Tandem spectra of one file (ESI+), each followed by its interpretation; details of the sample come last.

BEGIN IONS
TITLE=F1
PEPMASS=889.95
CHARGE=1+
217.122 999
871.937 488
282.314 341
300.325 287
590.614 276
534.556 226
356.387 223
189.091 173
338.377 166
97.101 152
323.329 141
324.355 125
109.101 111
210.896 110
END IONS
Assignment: Fragments with one fitting formula: 109.101 C8H13+, 97.101 C7H13+. tR 4432 s.

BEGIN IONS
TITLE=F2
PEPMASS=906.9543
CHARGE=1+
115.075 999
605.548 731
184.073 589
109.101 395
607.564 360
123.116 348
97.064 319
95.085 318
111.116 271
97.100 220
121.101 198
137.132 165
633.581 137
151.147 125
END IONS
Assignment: Fragments with one fitting formula: 151.147 C11H19+, 137.132 C10H17+, 123.116 C9H15+, 121.101 C9H13+, 115.075 C6H11O2+, 111.116 C8H15+, 109.101 C8H13+, 97.100 C7H13+, 95.085 C7H11+. tR 4425 s.

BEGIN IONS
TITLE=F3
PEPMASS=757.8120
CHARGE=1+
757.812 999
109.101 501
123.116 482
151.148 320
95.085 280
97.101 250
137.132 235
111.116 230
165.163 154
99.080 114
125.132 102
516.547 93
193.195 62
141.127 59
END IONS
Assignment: Fragments with one fitting formula: 165.163 C12H21+, 151.148 C11H19+, 141.127 C9H17O+, 137.132 C10H17+, 125.132 C9H17+, 123.116 C9H15+, 111.116 C8H15+, 109.101 C8H13+, 97.101 C7H13+, 95.085 C7H11+. tR 4428 s.

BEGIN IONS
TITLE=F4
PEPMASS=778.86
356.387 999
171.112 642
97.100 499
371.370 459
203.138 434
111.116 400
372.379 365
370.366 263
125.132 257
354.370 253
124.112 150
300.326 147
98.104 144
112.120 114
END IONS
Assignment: Fragments with one fitting formula: 125.132 C9H17+, 124.112 C8H14N+, 111.116 C8H15+, 97.100 C7H13+. tR 4418 s.

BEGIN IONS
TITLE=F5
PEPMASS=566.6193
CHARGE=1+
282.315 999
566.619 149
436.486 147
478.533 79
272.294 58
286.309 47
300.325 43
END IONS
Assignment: Not annotated. tR 4415 s.

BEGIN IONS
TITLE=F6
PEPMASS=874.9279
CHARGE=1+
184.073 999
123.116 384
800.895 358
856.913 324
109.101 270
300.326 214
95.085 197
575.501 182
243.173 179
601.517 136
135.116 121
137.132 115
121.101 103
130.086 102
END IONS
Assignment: Fragments with one fitting formula: 137.132 C10H17+, 135.116 C10H15+, 130.086 C6H12NO2+, 123.116 C9H15+, 121.101 C9H13+, 109.101 C8H13+, 95.085 C7H11+. tR 4421 s.

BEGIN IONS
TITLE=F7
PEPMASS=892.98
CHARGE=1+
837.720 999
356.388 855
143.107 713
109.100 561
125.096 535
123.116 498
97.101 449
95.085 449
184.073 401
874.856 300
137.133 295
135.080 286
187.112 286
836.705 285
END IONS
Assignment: Fragments with one fitting formula: 143.107 C8H15O2+, 137.133 C10H17+, 125.096 C8H13O+, 123.116 C9H15+, 109.100 C8H13+, 97.101 C7H13+, 95.085 C7H11+. tR 4429 s.

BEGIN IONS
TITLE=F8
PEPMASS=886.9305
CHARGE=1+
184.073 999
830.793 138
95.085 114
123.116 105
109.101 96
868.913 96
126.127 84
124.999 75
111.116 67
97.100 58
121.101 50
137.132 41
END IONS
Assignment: Fragments with one fitting formula: 126.127 C8H16N+, 123.116 C9H15+, 111.116 C8H15+, 109.101 C8H13+, 97.100 C7H13+, 95.085 C7H11+. tR 4417 s.

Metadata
Organism or sample type: Homo sapiens
Instrument: LTQ Orbitrap Velos
Material: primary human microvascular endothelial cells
Extract: MPLEx chloroform phase (lipids)
Method: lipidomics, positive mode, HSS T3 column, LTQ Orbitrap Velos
Time: 12 h
Treatment: mock infection
Data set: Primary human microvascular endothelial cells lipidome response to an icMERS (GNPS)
Tags: omics, lipidomics, MERS-CoV
Accession: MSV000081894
